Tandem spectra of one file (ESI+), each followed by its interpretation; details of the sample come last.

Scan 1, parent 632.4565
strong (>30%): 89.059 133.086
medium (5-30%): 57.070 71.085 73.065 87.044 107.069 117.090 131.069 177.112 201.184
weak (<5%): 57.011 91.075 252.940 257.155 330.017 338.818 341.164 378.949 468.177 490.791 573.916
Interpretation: Tentatively CCCCCCCCOCCOCCOCCOCCOCCOCCOCCOCCOCCOCCOCCO (C30H62O12, [M+NH4]+). Class: Organooxygen compounds. RT = 8.7 min.
Structure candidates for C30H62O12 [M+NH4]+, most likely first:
  0.58 CCCCCCCCOCCOCCOCCOCCOCCOCCOCCOCCOCCOCCOCCO
  0.42 something else
Peaks:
  57.070 C4H9+
  71.085 C5H11+
  73.065 C4H9O+
  87.044 C4H7O2+
  89.059 C4H9O2+
  91.075 C4H11O2+
  107.069 C4H11O3+
  117.090 C6H13O2+
  131.069 C6H11O3+
  133.086 C6H13O3+
  177.112 C8H17O4+
  201.184 C12H25O2+

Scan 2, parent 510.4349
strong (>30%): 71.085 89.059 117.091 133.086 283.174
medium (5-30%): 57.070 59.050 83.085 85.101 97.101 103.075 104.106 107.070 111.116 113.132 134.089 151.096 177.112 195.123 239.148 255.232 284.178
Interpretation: Tentatively CCCCCCCCCCCCCCCOCCOCCOCCOCCOCCOCCO or a related isomer (C27H56O7, [M+NH4]+). Class: Organooxygen compounds. RT = 10.3 min.
Structure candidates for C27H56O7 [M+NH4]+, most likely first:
  0.57 CCCCCCCCCCCCCCCOCCOCCOCCOCCOCCOCCO
  0.43 something else
Peaks:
  57.070 C4H9+
  59.050 C3H7O+
  71.085 C5H11+
  83.085 C6H11+
  85.101 C6H13+
  97.101 C7H13+
  103.075 C5H11O2+
  107.070 C4H11O3+
  111.116 C8H15+
  113.132 C8H17+
  117.091 C6H13O2+
  151.096 C6H15O4+
  195.123 C8H19O5+
  239.148 C10H23O6+
  255.232 C16H31O2+
  283.174 C12H27O7+

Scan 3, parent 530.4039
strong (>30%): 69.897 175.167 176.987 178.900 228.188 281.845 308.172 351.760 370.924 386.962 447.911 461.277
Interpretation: Composition C29H56NO7+; not identified further. This scan alone may not settle the call. RT = 9.9 min

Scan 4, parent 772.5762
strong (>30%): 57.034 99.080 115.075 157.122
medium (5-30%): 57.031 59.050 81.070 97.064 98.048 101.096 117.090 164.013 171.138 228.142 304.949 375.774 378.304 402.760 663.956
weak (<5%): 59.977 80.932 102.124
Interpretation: C39H82NO13+; most likely C39H78O13 as [M+NH4]+. No structure assigned. RT = 10.2 min.
Structure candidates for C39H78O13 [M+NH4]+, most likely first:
  0.13 C=CCOCC(C)OCC(C)OCC(C)OCC(C)OCC(C)OCC(C)OCC(C)OCC(C)OCC(C)OCC(C)OCC(C)OCC(C)O (in silico)
  0.06 C=CCOC(C)COC(C)COC(C)COC(C)COC(C)COC(C)COC(C)COC(C)COC(C)COC(C)COC(C)COC(C)CO (in silico)
  0.81 something else
Peaks:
  57.034 C3H5O+
  59.050 C3H7O+
  81.070 C6H9+
  97.064 C6H9O+
  99.080 C6H11O+
  101.096 C6H13O+
  115.075 C6H11O2+
  117.090 C6H13O2+
  157.122 C9H17O2+
  171.138 C10H19O2+

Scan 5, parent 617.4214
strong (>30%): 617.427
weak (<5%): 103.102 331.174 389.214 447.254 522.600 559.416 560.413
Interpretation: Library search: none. No confident formula. RT = 10.6 min

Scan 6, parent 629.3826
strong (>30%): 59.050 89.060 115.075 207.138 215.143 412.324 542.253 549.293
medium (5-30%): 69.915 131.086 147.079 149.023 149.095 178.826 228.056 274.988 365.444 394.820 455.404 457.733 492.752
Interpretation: Composition C40H53O6+; not identified further. This ion alone may not settle the call. RT = 9.1 min

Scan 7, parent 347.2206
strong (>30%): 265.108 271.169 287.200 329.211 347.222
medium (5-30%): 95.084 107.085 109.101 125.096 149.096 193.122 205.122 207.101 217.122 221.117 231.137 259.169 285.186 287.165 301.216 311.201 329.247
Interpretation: Composition C21H31O4+; not identified further. RT = 9.3 min.
Peaks:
  107.085 C8H11+
  109.101 C8H13+
  125.096 C8H13O+
  149.096 C10H13O+ loss of C11H18O3
  193.122 C12H17O2+ loss of C9H14O2
  205.122 C13H17O2+ loss of C8H14O2
  207.101 C12H15O3+ loss of C9H16O
  217.122 C14H17O2+ loss of C7H14O2
  221.117 C13H17O3+ loss of C8H14O
  231.137 C15H19O2+ loss of C6H12O2
  259.169 C17H23O2+ loss of C4H8O2
  271.169 C18H23O2+ loss of C3H8O2
  287.200 C19H27O2+ loss of C2H4O2
  311.201 C21H27O2+ loss of 2 H2O
  329.211 C21H29O3+ loss of H2O
  347.222 C21H31O4+ (precursor)

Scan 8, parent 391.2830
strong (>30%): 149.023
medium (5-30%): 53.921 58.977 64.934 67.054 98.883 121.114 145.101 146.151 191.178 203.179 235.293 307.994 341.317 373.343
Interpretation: C24H39O4+; most likely C24H38O4 as [M+H]+. No structure assigned. Class: Benzene and substituted derivatives. RT = 11.2 min.
Structure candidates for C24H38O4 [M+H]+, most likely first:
  0.04 Dioctyl Phthalate, CCCCCCCCOC(=O)c1ccccc1C(=O)OCCCCCCCC
  0.04 Diisooctyl phthalate, CC(C)CCCCCOC(=O)c1ccccc1C(=O)OCCCCCC(C)C
  0.03 Di-n-2-propylpentylphthalate, CCCC(CCC)COC(=O)c1ccccc1C(=O)OCC(CCC)CCC
  0.89 something else
Peaks:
  67.054 C5H7+
  145.101 C11H13+
  149.023 C8H5O3+
  191.178 C14H23+
  203.179 C15H23+ loss of C9H16O4

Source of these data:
Source given for the study: environmental samples
MS platform: LTQ Orbitrap Elite
Material: sea spray aerosol on filter
Study: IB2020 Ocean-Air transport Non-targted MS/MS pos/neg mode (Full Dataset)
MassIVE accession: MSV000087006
